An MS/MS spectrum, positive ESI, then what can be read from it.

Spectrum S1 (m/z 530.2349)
strong (>30%): 70.065 [C4H8N+] 86.097 [C5H12N+] 322.137 [C13H21N3NaO5+] 530.234 [precursor] 72.081 [C4H10N+] 156.077 [C6H10N3O2+] 209.053 [C7H10N2NaO4+] 441.187 [C19H26N6NaO5+ (C3H7NO2 lost)] 110.072 [C5H8N3+]
medium (5-30%): 84.045 [C4H6NO+] 178.059 [C6H9N3NaO2+] 84.081 [C5H10N+] 129.102 [C6H13N2O+] 91.890 413.191 [C18H26N6NaO4+ (C4H7NO3 lost)] 147.077 [C5H11N2O3+] 102.055 [C4H8NO2+] 203.103
Interpretation: Ion C22H33N7NaO7+, likely [M+Na]+ of C22H33N7O7; structure open. Another ion of the same compound would help confirm this. Retention time: 2.0 min.

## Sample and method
Source: Lactobacillus plantarum
Acquired on: Q Exactive
Study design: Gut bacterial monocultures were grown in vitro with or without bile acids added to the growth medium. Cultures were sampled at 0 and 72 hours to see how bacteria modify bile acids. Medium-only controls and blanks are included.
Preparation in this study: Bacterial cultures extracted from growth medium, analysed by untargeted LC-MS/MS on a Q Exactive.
Strain: G000203855 | Lactiplantibacillus plantarum ATCC BAA 793
Time: 0 h
Material: bacterial culture
Treatment: no bile acids (control)
Title: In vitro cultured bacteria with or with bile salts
Keywords: Bile acids, Mono-culture
